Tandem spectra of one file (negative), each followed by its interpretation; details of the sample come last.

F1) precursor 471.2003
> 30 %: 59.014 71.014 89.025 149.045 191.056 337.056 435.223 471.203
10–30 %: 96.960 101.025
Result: Composition C20H36ClO10-; not identified further. Collision energy 27.5.
Peaks:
- 59.014 = C2H3O2-
- 71.014 = C3H3O2-
- 89.025 = C3H5O3-
- 101.025 = C4H5O3-
- 149.045 = C5H9O5-
- 191.056 = C7H11O6-
- 471.203 = C20H36ClO10- precursor

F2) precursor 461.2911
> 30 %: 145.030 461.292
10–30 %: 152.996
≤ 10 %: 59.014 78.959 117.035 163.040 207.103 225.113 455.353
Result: Likely formula C27H42O6 ([M-H]-, ion C27H41O6-). Collision energy 27.5.
Peaks:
- 59.014 = C2H3O2-
- 117.035 = C8H5O-
- 145.030 = C9H5O2-
- 163.040 = C9H7O3-
- 207.103 = C12H15O3-
- 225.113 = C12H17O4-
- 461.292 = C27H41O6- precursor

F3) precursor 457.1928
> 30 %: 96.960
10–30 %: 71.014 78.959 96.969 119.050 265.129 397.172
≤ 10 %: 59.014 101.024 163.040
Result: Neutral losses: C2H4O2 to 397.172. Low-mass fragments fit 101.024 C4H5O3-, 71.014 C3H3O2-, 59.014 C2H3O2-. Collision energy 27.5.

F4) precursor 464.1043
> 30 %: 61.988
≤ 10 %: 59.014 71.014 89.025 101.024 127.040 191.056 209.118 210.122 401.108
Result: Low-mass fragments fit 101.024 C4H5O3-, 59.014 C2H3O2-. Collision energy 27.5.

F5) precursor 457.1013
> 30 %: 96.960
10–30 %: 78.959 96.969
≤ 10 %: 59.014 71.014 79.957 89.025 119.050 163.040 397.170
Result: Formula candidates: C20H27O6P2S-, score 0.35. Collision energy 27.5.

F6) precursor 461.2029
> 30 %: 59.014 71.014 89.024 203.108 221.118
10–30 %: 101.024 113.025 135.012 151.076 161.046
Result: Likely formula C19H30O9 ([M+CH3COO]-, ion C21H33O11-). Collision energy 27.5.
Peaks:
- 59.014 = C2H3O2-
- 71.014 = C3H3O2-
- 89.024 = C3H5O3-
- 101.024 = C4H5O3-
- 113.025 = C5H5O3-
- 151.076 = C9H11O2-
- 161.046 = C6H9O5-
- 203.108 = C13H15O2-
- 221.118 = C13H17O3-

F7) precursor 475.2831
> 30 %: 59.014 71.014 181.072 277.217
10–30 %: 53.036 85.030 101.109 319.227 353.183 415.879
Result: Low-mass fragments fit 101.109 C5H13N2-, 85.030 C4H5O2-, 71.014 C3H3O2-, 59.014 C2H3O2-. Collision energy 27.5.

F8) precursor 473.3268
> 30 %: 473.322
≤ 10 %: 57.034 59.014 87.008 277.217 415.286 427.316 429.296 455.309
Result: Low-mass fragments fit 59.014 C2H3O2-, 57.034 C3H5O-. Collision energy 27.5.

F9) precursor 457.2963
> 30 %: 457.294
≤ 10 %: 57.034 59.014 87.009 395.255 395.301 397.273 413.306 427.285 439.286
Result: Neutral losses: H2O to 439.286, CO2 to 413.306. Low-mass fragments fit 87.009 C3H3O3-, 59.014 C2H3O2-, 57.034 C3H5O-. Collision energy 27.5.

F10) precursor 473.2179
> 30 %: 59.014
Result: Tentative composition C26H33O8-. Collision energy 27.5.
Structure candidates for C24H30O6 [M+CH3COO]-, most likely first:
- CC(=O)OCC(=O)C1(O)C(C)CC2C3CCC4=CC(=O)C=CC4(C)C3C(=O)CC21C 0.14
- not listed 0.86
Peaks:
- 59.014 = C2H3O2-

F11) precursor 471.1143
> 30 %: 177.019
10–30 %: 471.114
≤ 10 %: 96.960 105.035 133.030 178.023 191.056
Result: Tentatively O=c1ccc2cc(OC3OC(COC4OCC(O)(CO)C4O)C(O)C(O)C3O)c(O)cc2o1 or a related isomer (C20H24O13, [M-H]-). Class: Coumarins and derivatives. Collision energy 27.5.
Structure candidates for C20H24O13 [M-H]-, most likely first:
- O=c1ccc2cc(OC3OC(COC4OCC(O)(CO)C4O)C(O)C(O)C3O)c(O)cc2o1 0.07
- O=c1ccc2cc(O)c(OC3OC(COC4OCC(O)(CO)C4O)C(O)C(O)C3O)cc2o1 0.04
- not listed 0.89
Peaks:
- 133.030 = C8H5O2-
- 177.019 = C9H5O4-
- 471.114 = C20H23O13- precursor

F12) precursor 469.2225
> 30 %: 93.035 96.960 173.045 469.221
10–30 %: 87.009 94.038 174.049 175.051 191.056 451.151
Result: Low-mass fragments fit 93.035 C6H5O-, 87.009 C3H3O3-. Often a marker: 93.035 (phenolate); isomers are possible. Collision energy 27.5.

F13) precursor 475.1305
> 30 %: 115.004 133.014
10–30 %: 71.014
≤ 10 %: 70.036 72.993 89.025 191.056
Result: Tentative composition C16H27O16-. Collision energy 27.5.
Peaks:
- 71.014 = C3H3O2-
- 115.004 = C4H3O4-
- 133.014 = C4H5O5-

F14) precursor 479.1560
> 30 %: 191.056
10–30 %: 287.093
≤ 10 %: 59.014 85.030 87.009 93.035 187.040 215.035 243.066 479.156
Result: Likely metal adduct ion. Collision energy 27.5.

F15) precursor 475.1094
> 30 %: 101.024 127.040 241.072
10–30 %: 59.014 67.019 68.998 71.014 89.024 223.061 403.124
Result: Tentative composition C19H23O14-. Collision energy 27.5.
Peaks:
- 59.014 = C2H3O2-
- 67.019 = C4H3O-
- 68.998 = C3HO2-
- 71.014 = C3H3O2-
- 89.024 = C3H5O3-
- 101.024 = C4H5O3-
- 127.040 = C6H7O3-
- 223.061 = C11H11O5-
- 241.072 = C11H13O6-

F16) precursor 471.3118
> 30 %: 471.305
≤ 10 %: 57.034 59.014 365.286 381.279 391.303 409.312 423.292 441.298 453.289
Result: Low-mass fragments fit 59.014 C2H3O2-, 57.034 C3H5O-. Collision energy 27.5.

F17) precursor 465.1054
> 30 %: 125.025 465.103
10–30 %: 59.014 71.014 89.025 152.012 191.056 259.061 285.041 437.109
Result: [M-H]- of C21H22O12; probably O=C1c2c(O)cc(O)cc2OC(c2ccc(O)c(OC3OC(CO)C(O)C(O)C3O)c2)C1O or a near isomer. Class: Flavonoids. Collision energy 27.5.
Peaks:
- 59.014 = C2H3O2-
- 71.014 = C3H3O2-
- 89.025 = C3H5O3-
- 125.025 = C6H5O3-
- 152.012 = C7H4O4-•
- 191.056 = C7H11O6-
- 259.061 = C14H11O5-
- 285.041 = C15H9O6-
- 437.109 = C20H21O11- (CO lost)
- 465.103 = C21H21O12- precursor

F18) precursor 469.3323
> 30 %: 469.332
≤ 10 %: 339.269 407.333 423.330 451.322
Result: Composition C30H45O4-; not identified further. Collision energy 27.5.

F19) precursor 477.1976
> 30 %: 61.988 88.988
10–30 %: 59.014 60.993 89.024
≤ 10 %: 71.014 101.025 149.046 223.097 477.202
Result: Composition C21H33O12-; not identified further. Collision energy 27.5.
Peaks:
- 59.014 = C2H3O2-
- 60.993 = CHO3-
- 71.014 = C3H3O2-
- 88.988 = C2HO4-
- 89.024 = C3H5O3-
- 101.025 = C4H5O3-
- 149.046 = C5H9O5-
- 223.097 = C12H15O4-
- 477.202 = C21H33O12- precursor

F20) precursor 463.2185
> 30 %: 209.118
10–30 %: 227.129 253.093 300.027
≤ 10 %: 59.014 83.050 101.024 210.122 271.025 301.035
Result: Likely formula C21H36O11 ([M-H]-, ion C21H35O11-). Collision energy 27.5.
Peaks:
- 59.014 = C2H3O2-
- 83.050 = C5H7O-
- 209.118 = C12H17O3-
- 227.129 = C12H19O4-
- 253.093 = C9H17O8-

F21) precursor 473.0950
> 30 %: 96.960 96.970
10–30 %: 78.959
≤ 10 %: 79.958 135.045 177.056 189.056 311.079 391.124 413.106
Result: Likely inorganic or metal-containing ion. Collision energy 27.5.

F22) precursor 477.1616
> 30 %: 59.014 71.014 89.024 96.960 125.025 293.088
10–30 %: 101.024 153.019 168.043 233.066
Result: Composition C20H29O13-; not identified further. Class: Organooxygen compounds. Collision energy 27.5.
Peaks:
- 59.014 = C2H3O2-
- 71.014 = C3H3O2-
- 89.024 = C3H5O3-
- 101.024 = C4H5O3-
- 125.025 = C6H5O3-
- 153.019 = C7H5O4-
- 168.043 = C8H8O4-•
- 233.066 = C9H13O7-
- 293.088 = C11H17O9-

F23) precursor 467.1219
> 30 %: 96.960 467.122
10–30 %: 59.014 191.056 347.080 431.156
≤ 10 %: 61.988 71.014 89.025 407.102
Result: Low-mass fragments fit 89.025 C3H5O3-, 71.014 C3H3O2-, 59.014 C2H3O2-. Formula candidates: C18H27O12S-, score 0.40. Collision energy 27.5.

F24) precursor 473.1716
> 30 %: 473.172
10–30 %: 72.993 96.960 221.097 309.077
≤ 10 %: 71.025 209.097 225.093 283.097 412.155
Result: Tentative composition C27H25N2O6-. Collision energy 27.5.
Peaks:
- 71.025 = C2H3N2O-
- 72.993 = C2HO3-
- 209.097 = C15H13O-
- 221.097 = C16H13O-
- 225.093 = C15H13O2-
- 309.077 = C18H13O5-
- 412.155 = C26H22NO4- (CH3NO2 lost)
- 473.172 = C27H25N2O6- precursor

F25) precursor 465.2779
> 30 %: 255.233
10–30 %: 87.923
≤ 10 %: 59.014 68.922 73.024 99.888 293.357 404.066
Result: Tentative composition C27H42ClO4-. Collision energy 27.5.
Peaks:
- 59.014 = C2H3O2-
- 255.233 = C16H31O2-

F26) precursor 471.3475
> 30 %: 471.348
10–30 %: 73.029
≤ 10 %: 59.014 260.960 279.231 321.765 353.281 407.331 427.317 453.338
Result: Likely formula C30H48O4 ([M-H]-, ion C30H47O4-). Collision energy 27.5.
Peaks:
- 59.014 = C2H3O2-
- 73.029 = C3H5O2-
- 453.338 = C30H45O3- (H2O lost)
- 471.348 = C30H47O4- precursor

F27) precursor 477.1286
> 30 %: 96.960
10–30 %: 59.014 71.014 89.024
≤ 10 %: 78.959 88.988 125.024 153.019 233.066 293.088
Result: Low-mass fragments fit 125.024 C6H5O3-, 89.024 C3H5O3-, 71.014 C3H3O2-, 59.014 C2H3O2-. Collision energy 27.5.

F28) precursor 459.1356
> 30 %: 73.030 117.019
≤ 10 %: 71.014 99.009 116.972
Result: Tentative composition C16H27O15-. Collision energy 27.5.
Peaks:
- 73.030 = C3H5O2-
- 99.009 = C4H3O3-
- 117.019 = C4H5O4-

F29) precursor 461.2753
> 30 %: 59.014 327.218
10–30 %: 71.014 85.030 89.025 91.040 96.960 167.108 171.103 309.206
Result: Tentative composition C23H41O9-. Collision energy 27.5.
Peaks:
- 59.014 = C2H3O2-
- 71.014 = C3H3O2-
- 85.030 = C4H5O2-
- 89.025 = C3H5O3-
- 91.040 = C3H7O3-
- 167.108 = C10H15O2-
- 171.103 = C9H15O3-
- 327.218 = C18H31O5-

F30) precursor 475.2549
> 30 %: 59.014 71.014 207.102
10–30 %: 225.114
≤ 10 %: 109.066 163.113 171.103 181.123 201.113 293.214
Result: Tentative composition C23H39O10-. Collision energy 27.5.
Peaks:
- 59.014 = C2H3O2-
- 71.014 = C3H3O2-
- 109.066 = C7H9O-
- 163.113 = C11H15O-
- 201.113 = C10H17O4-
- 207.102 = C12H15O3-
- 225.114 = C12H17O4-
- 293.214 = C18H29O3-

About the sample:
Organism listed for the study: Gardenia jasminoides
MS platform: Q Exactive
Project: Reference metabolome of Gardenia jasminoides, several tissues, redundant spectra removed
